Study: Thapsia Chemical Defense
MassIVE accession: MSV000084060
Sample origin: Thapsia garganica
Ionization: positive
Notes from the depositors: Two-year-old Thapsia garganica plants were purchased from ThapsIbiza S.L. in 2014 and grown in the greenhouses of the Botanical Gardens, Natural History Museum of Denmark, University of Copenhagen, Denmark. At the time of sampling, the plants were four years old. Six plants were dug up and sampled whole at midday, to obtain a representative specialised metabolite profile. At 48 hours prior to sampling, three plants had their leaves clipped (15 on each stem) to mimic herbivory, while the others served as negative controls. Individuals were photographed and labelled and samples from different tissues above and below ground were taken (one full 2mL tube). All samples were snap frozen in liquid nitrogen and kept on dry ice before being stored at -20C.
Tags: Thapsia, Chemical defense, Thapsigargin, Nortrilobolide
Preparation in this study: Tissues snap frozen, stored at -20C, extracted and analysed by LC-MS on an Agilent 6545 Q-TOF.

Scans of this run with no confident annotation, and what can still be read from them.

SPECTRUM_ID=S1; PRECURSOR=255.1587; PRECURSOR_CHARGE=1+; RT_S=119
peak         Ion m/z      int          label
1            95.0830      90
2            108.8421     43
3            109.0995     101
4            138.0767     15
5            139.0749     76           C8H11O2+ (C6H12O2 lost)
6            151.1468     44           C11H19+ (C3H4O4 lost)
7            153.0372     62
8            153.0611     11
9            175.1484     101          C13H19+ (CH4O4 lost)
10           175.1748     19
11           193.1575     26
12           194.9578     26
13           195.1372     999          C12H19O2+ (C2H4O2 lost)
14           195.2087     21
15           196.0370     49
16           209.0123     25
17           211.0607     85
18           215.1171     44
19           237.1442     43
END
Tentative composition C14H23O4+. This scan alone may not settle the call. Confidence 0.80.

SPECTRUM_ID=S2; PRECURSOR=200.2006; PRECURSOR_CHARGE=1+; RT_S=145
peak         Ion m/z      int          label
1            41.0378      788          C3H5+ (C9H21NO lost)
2            41.0665      36
3            42.9334      32
4            43.0538      549          C3H7+ (C9H19NO lost)
5            46.0649      401          C2H8N+ (C10H18O lost)
6            55.9324      90
7            56.9638      274
8            69.0336      989          C4H5O+ (C8H21N lost)
9            69.0656      71
10           69.0850      31
11           71.9289      731
12           83.0485      150          C5H7O+ (C7H19N lost)
13           86.0964      641          C5H12N+ (C7H14O lost)
14           96.0804      354          C6H10N+ (C6H16O lost)
15           100.0756     305          C5H10NO+ (C7H16 lost)
16           100.0972     36
17           114.0912     999          C6H12NO+ (C6H14 lost)
18           114.1300     56
19           118.9187     410
20           118.9571     30
21           122.9485     191
22           173.9968     41
END
Ion C12H26NO+, likely [M+H]+ of C12H25NO; structure open. Confidence 0.90.

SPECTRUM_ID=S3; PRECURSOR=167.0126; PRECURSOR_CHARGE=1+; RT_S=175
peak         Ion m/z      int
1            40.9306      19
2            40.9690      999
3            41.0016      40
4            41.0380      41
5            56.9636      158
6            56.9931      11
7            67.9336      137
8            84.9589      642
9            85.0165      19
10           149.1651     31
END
Likely inorganic or metal-containing ion. Confidence 0.80.

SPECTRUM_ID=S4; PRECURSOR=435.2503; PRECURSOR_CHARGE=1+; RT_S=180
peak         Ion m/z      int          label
1            55.0519      155
2            57.0325      211          C3H5O+
3            57.0702      258          C4H9+
4            67.0537      999          C5H7+
5            69.0696      423          C5H9+
6            81.0700      655          C6H9+
7            83.0837      245
8            90.9766      97
9            91.0528      200          C7H7+
10           91.9680      50
11           93.0679      100
12           95.0854      480          C7H11+
13           97.0654      207          C6H9O+
14           97.0986      64
15           98.9838      869          H4O4P+
16           99.0725      67
17           121.1003     93           C9H13+
18           136.9999     202          C3H6O4P+
19           137.1042     103
20           151.1101     141          C10H15O+
21           155.0072     131
22           378.6855     171
END
Tentatively the lipid LPA 18:2 (C21H39O7P, [M+H]+). This scan alone may not settle the call. Confidence 0.57.

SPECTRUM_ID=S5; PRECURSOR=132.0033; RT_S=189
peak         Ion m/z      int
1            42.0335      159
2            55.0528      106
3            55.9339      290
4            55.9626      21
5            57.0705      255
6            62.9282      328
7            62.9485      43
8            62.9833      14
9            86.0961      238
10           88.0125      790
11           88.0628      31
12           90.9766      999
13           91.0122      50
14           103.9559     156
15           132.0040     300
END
Reads as salt cluster ion (C3H4NO2Na2+). This scan alone may not settle the call. Confidence 0.94.

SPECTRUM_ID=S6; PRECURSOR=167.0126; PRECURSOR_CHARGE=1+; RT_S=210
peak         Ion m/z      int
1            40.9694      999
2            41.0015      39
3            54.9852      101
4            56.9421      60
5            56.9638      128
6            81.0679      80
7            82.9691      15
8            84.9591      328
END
Likely inorganic or metal-containing ion. Confidence 0.80.

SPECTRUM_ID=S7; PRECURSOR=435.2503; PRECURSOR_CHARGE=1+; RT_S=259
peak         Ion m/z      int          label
1            79.0541      57           C6H7+
2            81.0671      39
3            85.0643      40           C5H9O+
4            95.0853      71           C7H11+
5            97.1003      80           C7H13+
6            98.9835      222          H4O4P+
7            111.0813     40
8            155.0093     483          C3H8O5P+
9            165.1270     64           C11H17O+
10           165.1617     168
11           173.0175     42
12           179.1780     122          C13H23+
13           205.1939     66           C15H25+
14           245.2244     341          C18H29+ (C3H11O7P lost)
15           253.0815     66           C9H18O6P+ (C12H22O lost)
16           263.2366     849          C18H31O+ (C3H9O6P lost)
17           265.0820     40
18           301.2511     128
19           320.2657     44
20           337.2719     999          C21H37O3+ (H3PO4 lost)
21           417.2385     443          C21H38O6P+ (H2O lost)
22           435.2461     76           C21H40O7P+ precursor
END
Tentatively the lipid LPA 18:2 (C21H39O7P, [M+H]+). Confidence 0.52.

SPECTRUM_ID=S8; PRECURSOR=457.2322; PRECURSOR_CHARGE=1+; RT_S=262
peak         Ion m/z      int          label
1            43.0542      34           C3H7+
2            120.9623     43
3            166.1425     11
4            227.0430     13           C8H13NaO4P+
5            320.8712     9
6            337.2716     85           C19H38NaO3+ (C2HO4P lost)
7            338.2750     20
8            351.7997     17
9            359.2569     14           C21H36NaO3+ (H3PO4 lost)
10           375.8518     18
11           377.2665     14           C21H38NaO4+ (HPO3 lost)
12           439.2204     74           C21H37NaO6P+ (H2O lost)
13           457.2339     999          C21H39NaO7P+ precursor
END
Tentatively the lipid LPA 18:2 (C21H39O7P, [M+Na]+). Confidence 0.70.

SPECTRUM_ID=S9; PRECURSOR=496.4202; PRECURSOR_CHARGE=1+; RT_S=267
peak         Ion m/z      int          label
1            45.0325      999          C2H5O+
2            45.0573      35
3            89.0594      362
4            89.0854      21
5            89.1102      19
6            133.0868     109
7            186.2192     52
8            295.1944     97
END
Ion C26H58NO7+, likely [M+NH4]+ of C26H54O7; structure open. This scan alone may not settle the call. Confidence 0.85.
Possible structures for C26H54O7 [M+NH4]+ (probability): 3,6,9,12,15,18-Hexaoxadotriacontan-1-ol, CCCCCCCCCCCCCCOCCOCCOCCOCCOCCOCCO, p=0.28 | CCCCCCCCCCCCC(C)OCCOCCOCCOCCOCCOCCO (in silico), p=0.05 | something else, p=0.67

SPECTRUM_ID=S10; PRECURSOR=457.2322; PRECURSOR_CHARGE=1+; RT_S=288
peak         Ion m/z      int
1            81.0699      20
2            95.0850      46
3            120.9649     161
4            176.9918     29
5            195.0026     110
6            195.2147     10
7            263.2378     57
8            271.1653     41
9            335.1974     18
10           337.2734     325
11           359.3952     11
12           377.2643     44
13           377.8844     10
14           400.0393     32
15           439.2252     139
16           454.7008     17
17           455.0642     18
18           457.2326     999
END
The ion is C21H39NaO7P+.

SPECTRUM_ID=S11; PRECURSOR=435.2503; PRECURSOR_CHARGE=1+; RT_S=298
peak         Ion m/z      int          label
1            67.0535      118          C5H7+
2            69.0694      422          C5H9+
3            81.0689      230          C6H9+
4            91.0530      126          C7H7+
5            95.0853      386          C7H11+
6            97.1017      141          C7H13+
7            98.9833      161          H4O4P+
8            105.0689     123          C8H9+
9            108.9943     122
10           109.1012     331          C8H13+
11           121.0999     239          C9H13+
12           137.0957     173          C9H13O+
13           155.0103     875          C3H8O5P+
14           163.1451     112
15           165.1630     268          C12H21+
16           187.2231     171
17           245.2258     847          C18H29+ (C3H11O7P lost)
18           253.1808     119          C15H25O3+ (C6H15O4P lost)
19           261.2212     118          C18H29O+ (C3H11O6P lost)
20           263.2370     453          C18H31O+ (C3H9O6P lost)
21           263.3196     105
22           337.2728     999          C21H37O3+ (H3PO4 lost)
END
Tentatively the lipid LPA 18:2 (C21H39O7P, [M+H]+). Confidence 0.58.

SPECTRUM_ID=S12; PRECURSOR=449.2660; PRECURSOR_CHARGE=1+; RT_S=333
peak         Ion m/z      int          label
1            55.0545      60           C4H7+
2            67.0533      66           C5H7+
3            69.0698      180          C5H9+
4            91.0535      70           C7H7+
5            93.0685      57           C7H9+
6            95.0867      111
7            97.1014      78           C7H13+
8            112.9995     527          CH6O4P+
9            121.1011     81           C9H13+
10           123.1173     90           C9H15+
11           151.1095     48
12           151.1465     85
13           159.1162     90           C12H15+
14           163.1448     57
15           169.0258     595          C4H10O5P+
16           177.1627     58           C13H21+
17           187.0360     80           C4H12O6P+
18           193.1586     50           C13H21O+
19           245.2260     54           C18H29+
20           263.2350     90           C18H31O+ (C4H11O6P lost)
21           337.2743     999          C21H37O3+ (CH5O4P lost)
22           337.7961     48
END
Tentatively CCCCCC=CCC=CCCCCCCCC(=O)OCC(O)COP(=O)(O)OC or a related isomer (C22H41O7P, [M+H]+). Likely class: Glycerophospholipids. Confidence 0.51.
Possible structures for C22H41O7P [M+H]+ (probability): CCCCCC=CCC=CCCCCCCCC(=O)OCC(O)COP(=O)(O)OC, p=0.40 | CCCCCC=CCC=CCCCCCCCC(=O)OC(CO)COP(=O)(O)OC (in silico), p=0.06 | something else, p=0.54

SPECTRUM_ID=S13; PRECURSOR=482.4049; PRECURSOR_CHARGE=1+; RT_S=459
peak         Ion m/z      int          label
1            45.0333      101          C2H5O+
2            89.0597      227
3            89.0846      19
4            102.0900     42
5            177.1089     137
6            239.1438     98
7            239.2979     17
8            283.1736     999          C12H27O7+ (C13H29N lost)
9            283.2509     31
10           283.2795     11
11           284.0511     18
12           284.0944     16
13           284.1774     126
14           285.9731     14
15           286.1425     12
16           465.3770     132          C25H53O7+ (NH3 lost)
17           466.3443     25
18           482.4043     692          C25H56NO7+ precursor
END
Ion C25H56NO7+, likely [M+NH4]+ of C25H52O7; structure open. Likely class: Organooxygen compounds. Confidence 0.90.
Possible structures for C25H52O7 [M+NH4]+ (probability): CCCCCCCCCCCCCOCCOCCOCCOCCOCCOCCO, p=0.22 | CCCCCCCCCCCC(C)OCCOCCOCCOCCOCCOCCO (in silico), p=0.10 | something else, p=0.68

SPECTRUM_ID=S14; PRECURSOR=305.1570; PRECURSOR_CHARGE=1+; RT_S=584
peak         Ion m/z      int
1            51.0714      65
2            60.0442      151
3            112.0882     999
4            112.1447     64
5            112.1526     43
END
Low-mass fragments fit 60.0442 C2H6NO+.

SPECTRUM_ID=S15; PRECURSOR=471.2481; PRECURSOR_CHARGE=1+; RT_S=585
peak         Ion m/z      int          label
1            67.0544      8
2            81.0699      18           C6H9+
3            95.0843      13           C7H11+
4            134.9814     258          CH5NaO4P+
5            135.0389     5
6            137.1303     12
7            149.1320     5
8            209.0215     25
9            249.1808     8
10           263.2365     8
11           319.2633     11           C21H35O2+ (CH6NaO5P lost)
12           337.2732     117          C21H37O3+ (CH4NaO4P lost)
13           338.2771     10
14           359.2563     8
15           377.2677     31           C21H38NaO4+ (CH3O3P lost)
16           439.2245     18
17           453.2378     22           C22H39NaO6P+ (H2O lost)
18           471.2499     999          C22H41NaO7P+ precursor
END
Tentatively CCCCCC=CCC=CCCCCCCCC(=O)OCC(O)COP(=O)(O)OC or a related isomer (C22H41O7P, [M+Na]+). Confidence 0.53.
Possible structures for C22H41O7P [M+Na]+ (probability): CCCCCC=CCC=CCCCCCCCC(=O)OCC(O)COP(=O)(O)OC, p=0.33 | CCCCCC=CCC=CCCCCCCCC(=O)OC(CO)COP(=O)(O)OC (in silico), p=0.06 | something else, p=0.61

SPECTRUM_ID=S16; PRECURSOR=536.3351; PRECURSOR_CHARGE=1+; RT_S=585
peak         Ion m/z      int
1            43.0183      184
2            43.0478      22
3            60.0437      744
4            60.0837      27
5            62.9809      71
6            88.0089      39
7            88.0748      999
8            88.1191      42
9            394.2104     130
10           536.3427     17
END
Low-mass fragments fit 88.0748 C4H10NO+, 60.0437 C2H6NO+, 43.0183 C2H3O+. Ranked ion formulas (unconfirmed): C26H51NO8P+ (73% of fragment height); C33H46NO5+ (73% of fragment height).
